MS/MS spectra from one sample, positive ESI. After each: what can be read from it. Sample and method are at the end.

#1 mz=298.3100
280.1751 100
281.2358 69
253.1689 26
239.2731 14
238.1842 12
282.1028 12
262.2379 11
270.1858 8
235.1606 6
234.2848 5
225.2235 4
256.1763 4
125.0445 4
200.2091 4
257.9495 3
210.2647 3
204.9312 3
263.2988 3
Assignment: Ion formula probably C19H40NO+. A better scan would help confirm this. Much of the strong signal is not assigned to this ion. Eluted at 1601 s.

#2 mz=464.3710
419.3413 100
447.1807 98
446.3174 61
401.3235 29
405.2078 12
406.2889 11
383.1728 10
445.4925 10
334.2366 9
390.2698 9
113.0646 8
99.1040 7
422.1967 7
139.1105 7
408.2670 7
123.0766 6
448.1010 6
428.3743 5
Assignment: Ion formula probably C28H50NO4+. A better scan would help confirm this. Much of the strong signal is not assigned to this ion. Eluted at 1655 s.

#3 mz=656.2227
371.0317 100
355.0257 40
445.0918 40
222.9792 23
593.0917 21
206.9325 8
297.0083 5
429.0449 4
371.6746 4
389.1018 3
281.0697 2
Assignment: Likely siloxane background ion. A better scan would help confirm this. (p = 0.93). Eluted at 1580 s.

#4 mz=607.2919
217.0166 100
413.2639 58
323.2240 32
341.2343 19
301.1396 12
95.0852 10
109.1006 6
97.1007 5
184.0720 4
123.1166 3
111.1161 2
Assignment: Low-mass fragments fit 109.1006 C8H13+, 95.0852 C7H11+. Eluted at 1666 s.

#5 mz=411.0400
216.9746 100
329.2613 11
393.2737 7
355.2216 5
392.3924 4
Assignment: Likely inorganic or metal-containing ion. A better scan would help confirm this. (p = 0.78). Eluted at 1634 s.

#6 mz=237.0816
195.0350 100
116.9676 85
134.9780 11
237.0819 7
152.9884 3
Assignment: Likely calcium adduct ion: CaC8H21O3S+. (p = 0.93). Eluted at 1719 s.

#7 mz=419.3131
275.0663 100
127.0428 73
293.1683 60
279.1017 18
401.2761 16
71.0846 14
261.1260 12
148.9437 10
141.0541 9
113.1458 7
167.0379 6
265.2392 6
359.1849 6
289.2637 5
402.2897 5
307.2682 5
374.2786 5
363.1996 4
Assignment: Ion formula probably C26H43O4+. A better scan would help confirm this. Much of the strong signal is not assigned to this ion. Eluted at 1857 s.

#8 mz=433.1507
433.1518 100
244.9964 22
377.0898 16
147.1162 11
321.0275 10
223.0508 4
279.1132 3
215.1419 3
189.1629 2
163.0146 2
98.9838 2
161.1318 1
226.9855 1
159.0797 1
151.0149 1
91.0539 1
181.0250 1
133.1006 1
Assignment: Candidate ion formulas, none certain: C19H31O7P2+ (score 0.25, explains 100%). Precursor loses C4H8 to 377.0898. Low-mass fragments fit 161.1318 C12H17+, 147.1162 C11H15+. Eluted at 1834 s.

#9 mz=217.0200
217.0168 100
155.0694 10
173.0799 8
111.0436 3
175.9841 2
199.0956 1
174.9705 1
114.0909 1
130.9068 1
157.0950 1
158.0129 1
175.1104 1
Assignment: No confident match or formula. Eluted at 1639 s.

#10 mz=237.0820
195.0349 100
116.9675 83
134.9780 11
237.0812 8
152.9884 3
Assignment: Likely calcium adduct ion: CaC8H21O3S+. (p = 0.93). Eluted at 1787 s.

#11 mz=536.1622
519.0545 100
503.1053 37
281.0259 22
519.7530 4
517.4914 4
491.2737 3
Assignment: Likely siloxane background ion. A better scan would help confirm this. (p = 0.93). Eluted at 1656 s.

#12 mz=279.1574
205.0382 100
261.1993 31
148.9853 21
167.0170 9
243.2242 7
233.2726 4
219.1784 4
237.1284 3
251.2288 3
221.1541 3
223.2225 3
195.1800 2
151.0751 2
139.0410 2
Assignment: Composition C16H23O4+; not identified further. A better scan would help confirm this. Much of the strong signal is not assigned to this ion. Eluted at 1732 s.

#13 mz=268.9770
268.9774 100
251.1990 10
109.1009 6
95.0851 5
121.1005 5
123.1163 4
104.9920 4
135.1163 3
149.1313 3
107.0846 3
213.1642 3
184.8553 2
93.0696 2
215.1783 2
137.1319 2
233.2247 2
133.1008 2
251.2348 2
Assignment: Unknown. Eluted at 1589 s.

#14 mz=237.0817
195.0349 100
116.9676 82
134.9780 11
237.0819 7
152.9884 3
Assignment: Likely calcium adduct ion: CaC8H21O3S+. (p = 0.93). Eluted at 1657 s.

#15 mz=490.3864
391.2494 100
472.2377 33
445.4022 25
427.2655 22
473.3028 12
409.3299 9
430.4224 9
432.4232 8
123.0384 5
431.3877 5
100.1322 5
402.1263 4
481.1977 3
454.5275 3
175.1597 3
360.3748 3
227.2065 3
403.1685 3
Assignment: Ion formula probably C30H52NO4+. Much of the strong signal is not assigned to this ion. Eluted at 1652 s.

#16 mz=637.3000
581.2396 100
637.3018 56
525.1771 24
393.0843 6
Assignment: Candidate ion formulas, none certain: C33H49O10S+ (score 0.58, explains 100%); C29H49O15+ (score 0.11, explains 94%). The first would be C33H48O10S as [M+H]+. Under C33H49O10S+: fragment formulas: 581.2396 C29H41O10S+, 525.1771 C25H33O10S+, 393.0843 C15H21O10S+. Precursor loses C4H8 to 581.2396. Eluted at 1831 s.

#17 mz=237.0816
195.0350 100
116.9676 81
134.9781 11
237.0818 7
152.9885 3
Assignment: Likely calcium adduct ion: CaC8H21O3S+. (p = 0.93). Eluted at 1592 s.

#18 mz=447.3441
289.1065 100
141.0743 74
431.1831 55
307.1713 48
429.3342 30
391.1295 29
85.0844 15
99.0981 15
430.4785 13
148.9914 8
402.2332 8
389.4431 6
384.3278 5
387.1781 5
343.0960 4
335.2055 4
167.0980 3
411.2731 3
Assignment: Ion formula probably C28H47O4+. Much of the strong signal is not assigned to this ion. Eluted at 1773 s.

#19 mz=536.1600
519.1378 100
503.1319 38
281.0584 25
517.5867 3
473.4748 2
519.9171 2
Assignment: Likely siloxane background ion. A better scan would help confirm this. (p = 0.93). Eluted at 1799 s.

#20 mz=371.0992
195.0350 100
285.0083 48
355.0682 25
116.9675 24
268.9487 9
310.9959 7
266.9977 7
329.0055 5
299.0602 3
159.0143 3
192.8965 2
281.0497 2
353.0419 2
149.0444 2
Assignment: Likely siloxane background ion. (p = 0.95). Eluted at 1592 s.

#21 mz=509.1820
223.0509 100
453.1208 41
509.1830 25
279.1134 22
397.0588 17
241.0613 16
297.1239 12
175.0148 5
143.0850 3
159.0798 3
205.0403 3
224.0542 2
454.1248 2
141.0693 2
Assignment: Likely metal adduct ion. (p = 0.66). Eluted at 1824 s.

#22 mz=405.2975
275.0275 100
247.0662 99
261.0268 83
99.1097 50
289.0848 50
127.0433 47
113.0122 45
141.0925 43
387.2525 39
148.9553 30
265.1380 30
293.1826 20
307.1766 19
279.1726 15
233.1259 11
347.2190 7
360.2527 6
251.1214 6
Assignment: Ion formula probably C25H41O4+. A better scan would help confirm this. Much of the strong signal is not assigned to this ion. Eluted at 1752 s.

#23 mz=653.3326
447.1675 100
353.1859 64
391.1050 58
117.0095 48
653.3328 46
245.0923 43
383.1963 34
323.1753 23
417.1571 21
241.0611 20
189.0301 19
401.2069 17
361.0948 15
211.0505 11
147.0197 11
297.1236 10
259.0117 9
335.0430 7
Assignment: Ion formula probably C34H55O8P2+. (p = 0.57). Eluted at 1723 s.
Annotated peaks: m/z 147.0197 C5H8O3P+; m/z 189.0301 C7H10O4P+; m/z 211.0505 C10H12O3P+; m/z 241.0611 C11H14O4P+; m/z 245.0923 C11H18O4P+; m/z 259.0117 C6H13O7P2+; m/z 297.1236 C15H22O4P+; m/z 323.1753 C18H28O3P+; m/z 335.0430 C12H17O7P2+; m/z 353.1859 C19H30O4P+; m/z 361.0948 C15H23O6P2+; m/z 383.1963 C20H32O5P+; m/z 391.1050 C16H25O7P2+; m/z 417.1571 C19H31O6P2+; m/z 447.1675 C20H33O7P2+; m/z 653.3328 C34H55O8P2+ precursor

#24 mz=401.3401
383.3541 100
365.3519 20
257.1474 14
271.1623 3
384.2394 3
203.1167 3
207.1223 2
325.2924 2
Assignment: Composition C27H45O2+; not identified further. A better scan would help confirm this. Much of the strong signal is not assigned to this ion. Eluted at 1626 s.

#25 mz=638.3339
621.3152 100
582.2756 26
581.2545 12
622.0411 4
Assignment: Ion formula probably C33H54NO7P2+. Another ion of the same compound would help confirm this. Eluted at 1811 s.

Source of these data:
Source: Mus musculus
MS platform: LTQ Orbitrap Velos
Time: 2 days
Material: lung
Method: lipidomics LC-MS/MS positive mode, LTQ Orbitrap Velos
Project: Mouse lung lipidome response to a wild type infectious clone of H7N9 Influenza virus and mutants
